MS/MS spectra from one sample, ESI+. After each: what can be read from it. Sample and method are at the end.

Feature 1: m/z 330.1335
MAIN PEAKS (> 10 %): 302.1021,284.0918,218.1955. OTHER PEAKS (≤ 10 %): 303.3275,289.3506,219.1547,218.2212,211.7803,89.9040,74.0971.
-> Ion C18H20NO5+, likely [M+H]+ of C18H19NO5; structure open. Eluted at 6.8 min.
Peak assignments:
74.0971 C4H12N+
284.0918 C16H14NO4+ (loss of C2H6O)

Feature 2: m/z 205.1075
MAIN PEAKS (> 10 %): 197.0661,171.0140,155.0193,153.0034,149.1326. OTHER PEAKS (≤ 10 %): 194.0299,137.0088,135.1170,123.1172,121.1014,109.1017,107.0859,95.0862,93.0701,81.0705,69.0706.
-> Low-mass fragments fit 135.1170 C10H15+, 95.0862 C7H11+, 81.0705 C6H9+. Formula: undetermined. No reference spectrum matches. Eluted at 6.8 min.

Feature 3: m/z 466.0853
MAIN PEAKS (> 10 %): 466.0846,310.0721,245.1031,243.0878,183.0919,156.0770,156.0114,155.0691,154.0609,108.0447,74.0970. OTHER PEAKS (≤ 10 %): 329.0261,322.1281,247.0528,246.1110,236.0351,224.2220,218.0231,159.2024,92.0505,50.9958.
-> Tentatively COc1cc(NS(=O)(=O)c2ccc(NS(=O)(=O)c3ccc(N)cc3)cc2)nc(OC)n1 (C18H19N5O6S2, [M+H]+). Likely class: Benzene and substituted derivatives. Eluted at 6.9 min.
Peak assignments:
74.0970 C4H12N+
92.0505 C6H6N+
108.0447 C6H6NO+
154.0609 C6H8N3O2+
155.0691 C6H9N3O2+•
156.0114 C6H6NO2S+
156.0770 C6H10N3O2+
466.0846 precursor
Candidates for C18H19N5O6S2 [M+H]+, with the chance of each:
COc1cc(NS(=O)(=O)c2ccc(NS(=O)(=O)c3ccc(N)cc3)cc2)nc(OC)n1 (62%)
COc1ncnc(NS(=O)(=O)c2ccc(NS(=O)(=O)c3ccc(N)cc3)cc2)c1OC (8%)
other (30%)

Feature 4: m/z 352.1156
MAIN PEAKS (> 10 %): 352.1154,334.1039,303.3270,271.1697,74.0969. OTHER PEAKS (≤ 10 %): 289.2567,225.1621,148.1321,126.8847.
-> Best ion formula, uncertain: C18H19NNaO5+. This ion alone may not settle the call. Eluted at 6.9 min.

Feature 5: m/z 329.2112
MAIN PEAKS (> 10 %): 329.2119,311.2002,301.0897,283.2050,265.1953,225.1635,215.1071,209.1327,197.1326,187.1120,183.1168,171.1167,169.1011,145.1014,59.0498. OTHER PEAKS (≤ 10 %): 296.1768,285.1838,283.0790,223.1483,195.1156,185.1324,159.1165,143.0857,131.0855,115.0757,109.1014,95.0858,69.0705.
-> Ion formula C21H29O3+; adduct and structure open. Likely class: Prenol lipids. Eluted at 7.0 min.
Peak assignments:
59.0498 C3H7O+
69.0705 C5H9+
95.0858 C7H11+
109.1014 C8H13+
115.0757 C6H11O2+
131.0855 C10H11+
143.0857 C11H11+
145.1014 C11H13+
159.1165 C12H15+
169.1011 C13H13+
171.1167 C13H15+
183.1168 C14H15+
185.1324 C14H17+
187.1120 C13H15O+
197.1326 C15H17+
209.1327 C16H17+
215.1071 C14H15O2+
223.1483 C17H19+
225.1635 C17H21+
265.1953 C20H25+ (loss of CH2O2 + H2O)
329.2119 precursor

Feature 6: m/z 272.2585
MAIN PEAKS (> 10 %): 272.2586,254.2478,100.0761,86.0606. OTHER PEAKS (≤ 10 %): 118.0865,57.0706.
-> Ion C16H34NO2+, likely [M+H]+ of C16H33NO2; structure open. Eluted at 7.0 min.
Peak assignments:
57.0706 C4H9+
86.0606 C4H8NO+
100.0761 C5H10NO+
118.0865 C5H12NO2+
254.2478 C16H32NO+ (loss of H2O)
272.2586 precursor
Candidates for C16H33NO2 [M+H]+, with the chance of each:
CCCCCCCCCCCCN1CCOC(O)C1 (in silico) (11%)
other (89%)

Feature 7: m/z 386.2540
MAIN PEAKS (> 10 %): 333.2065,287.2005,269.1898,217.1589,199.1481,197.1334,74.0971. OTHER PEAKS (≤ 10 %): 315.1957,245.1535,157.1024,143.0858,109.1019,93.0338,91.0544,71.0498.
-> Ion C20H36NO6+, likely [M+NH4]+ of C20H32O6; structure open. Eluted at 7.1 min.

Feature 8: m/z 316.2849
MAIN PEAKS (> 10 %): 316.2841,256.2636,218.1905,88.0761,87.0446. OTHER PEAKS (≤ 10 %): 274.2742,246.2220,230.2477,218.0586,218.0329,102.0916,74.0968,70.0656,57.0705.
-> [M+H]+ of C18H37NO3; a weak lead is 2-[dodecyl(2-hydroxyethyl)amino]ethyl acetate, CCCCCCCCCCCCN(CCO)CCOC(C)=O or something close to it. Eluted at 7.4 min.
Peak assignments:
87.0446 C4H7O2+
88.0761 C4H10NO+
102.0916 C5H12NO+
218.1905 C15H24N+ (loss of C3H14O3)
230.2477 C14H32NO+ (loss of C4H6O2)
256.2636 C16H34NO+ (loss of C2H4O2)
316.2841 precursor
Candidates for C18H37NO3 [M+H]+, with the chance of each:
2-[dodecyl(2-hydroxyethyl)amino]ethyl acetate, CCCCCCCCCCCCN(CCO)CCOC(C)=O (57%)
other (43%)

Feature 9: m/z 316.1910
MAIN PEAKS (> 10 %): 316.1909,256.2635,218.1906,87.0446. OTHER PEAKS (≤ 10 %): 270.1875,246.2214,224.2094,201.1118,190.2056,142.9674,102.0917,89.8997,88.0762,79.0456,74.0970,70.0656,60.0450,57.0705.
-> Best ion formula, uncertain: C19H26NO3+. Eluted at 7.4 min.
Peak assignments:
57.0705 C4H9+
60.0450 C2H6NO+
70.0656 C4H8N+
74.0970 C4H12N+
87.0446 C4H7O2+
88.0762 C4H10NO+
102.0917 C5H12NO+
218.1906 C15H24N+ (loss of C4H2O3)
316.1909 precursor

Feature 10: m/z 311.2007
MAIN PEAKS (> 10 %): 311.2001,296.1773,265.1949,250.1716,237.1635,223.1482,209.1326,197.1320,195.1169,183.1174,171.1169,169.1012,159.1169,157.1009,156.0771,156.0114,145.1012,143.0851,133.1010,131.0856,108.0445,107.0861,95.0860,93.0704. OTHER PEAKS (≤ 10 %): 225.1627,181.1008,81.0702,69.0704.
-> Ion formula C21H27O2+; adduct and structure open. Eluted at 7.6 min.
Peak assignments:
69.0704 C5H9+
81.0702 C6H9+
93.0704 C7H9+
95.0860 C7H11+
107.0861 C8H11+
131.0856 C10H11+
133.1010 C10H13+
143.0851 C11H11+
145.1012 C11H13+
157.1009 C12H13+
159.1169 C12H15+
169.1012 C13H13+
171.1169 C13H15+
181.1008 C14H13+
183.1174 C14H15+
195.1169 C15H15+
209.1326 C16H17+
223.1482 C17H19+ (loss of C4H8O2)
250.1716 C19H22+•
296.1773 C20H24O2+•
311.2001 precursor

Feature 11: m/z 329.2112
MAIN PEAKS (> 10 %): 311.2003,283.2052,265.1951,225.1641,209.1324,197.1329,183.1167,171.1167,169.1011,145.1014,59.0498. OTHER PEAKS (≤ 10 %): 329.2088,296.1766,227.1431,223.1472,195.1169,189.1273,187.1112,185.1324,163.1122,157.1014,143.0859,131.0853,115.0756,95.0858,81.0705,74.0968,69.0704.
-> Ion formula C21H29O3+; adduct and structure open. Likely class: Prenol lipids. Eluted at 7.6 min.
Peak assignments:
59.0498 C3H7O+
69.0704 C5H9+
81.0705 C6H9+
95.0858 C7H11+
115.0756 C6H11O2+
131.0853 C10H11+
143.0859 C11H11+
145.1014 C11H13+
163.1122 C11H15O+
169.1011 C13H13+
171.1167 C13H15+
183.1167 C14H15+
185.1324 C14H17+
189.1273 C13H17O+
197.1329 C15H17+
209.1324 C16H17+
225.1641 C17H21+
227.1431 C16H19O+
265.1951 C20H25+ (loss of CH2O2 + H2O)
329.2088 precursor

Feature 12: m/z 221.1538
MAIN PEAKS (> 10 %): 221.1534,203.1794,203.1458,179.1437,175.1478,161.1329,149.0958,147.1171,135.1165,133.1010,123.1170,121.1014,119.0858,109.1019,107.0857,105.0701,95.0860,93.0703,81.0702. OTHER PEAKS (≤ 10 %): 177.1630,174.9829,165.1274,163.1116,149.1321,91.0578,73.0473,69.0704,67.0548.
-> Ion formula C14H21O2+; adduct and structure open. Eluted at 7.6 min.
Peak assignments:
67.0548 C5H7+
69.0704 C5H9+
81.0702 C6H9+
93.0703 C7H9+
95.0860 C7H11+
105.0701 C8H9+
107.0857 C8H11+
109.1019 C8H13+
119.0858 C9H11+
121.1014 C9H13+
123.1170 C9H15+ (loss of C5H6O2)
133.1010 C10H13+ (loss of C4H8O2)
135.1165 C10H15+ (loss of C4H6O2)
147.1171 C11H15+ (loss of C3H6O2)
149.0958 C10H13O+ (loss of C4H8O)
149.1321 C11H17+ (loss of C3H4O2)
161.1329 C12H17+ (loss of C2H4O2)
163.1116 C11H15O+ (loss of C3H6O)
165.1274 C11H17O+ (loss of C3H4O)
175.1478 C13H19+ (loss of CH2O2)
179.1437 C12H19O+ (loss of C2H2O)
221.1534 precursor

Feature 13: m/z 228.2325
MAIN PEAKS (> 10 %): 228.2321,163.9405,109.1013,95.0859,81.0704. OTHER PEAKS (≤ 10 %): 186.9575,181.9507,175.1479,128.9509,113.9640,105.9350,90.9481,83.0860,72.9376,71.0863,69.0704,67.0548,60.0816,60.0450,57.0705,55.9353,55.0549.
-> Ion C14H30NO+, likely [M+H]+ of C14H29NO; structure open. Eluted at 7.8 min.
Peak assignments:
55.0549 C4H7+
57.0705 C4H9+
60.0450 C2H6NO+
60.0816 C3H10N+
67.0548 C5H7+
69.0704 C5H9+
71.0863 C5H11+
81.0704 C6H9+
83.0860 C6H11+
95.0859 C7H11+
109.1013 C8H13+
228.2321 precursor

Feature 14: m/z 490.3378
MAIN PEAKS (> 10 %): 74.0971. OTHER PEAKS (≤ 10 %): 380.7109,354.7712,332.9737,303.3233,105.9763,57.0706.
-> Low-mass fragments fit 74.0971 C4H12N+. Ranked ion formulas (unconfirmed): C25H48NO8+ (score 0.20, explains 40%). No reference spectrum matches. Eluted at 8.0 min.

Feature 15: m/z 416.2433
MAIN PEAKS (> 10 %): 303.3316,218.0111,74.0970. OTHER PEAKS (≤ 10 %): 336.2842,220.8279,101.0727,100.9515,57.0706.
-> Best ion formula, uncertain: C24H34NO5+. Eluted at 8.0 min.
Peak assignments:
57.0706 C4H9+
74.0970 C4H12N+

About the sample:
MS platform: Q Exactive HF
Preparation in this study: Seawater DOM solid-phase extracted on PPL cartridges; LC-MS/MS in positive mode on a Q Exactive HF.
Run type: pooled QC
Method: LC-MS/MS positive mode, Q Exactive HF
Study: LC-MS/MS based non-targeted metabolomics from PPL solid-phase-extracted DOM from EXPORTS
Tags: DOM, LC-MS/MS
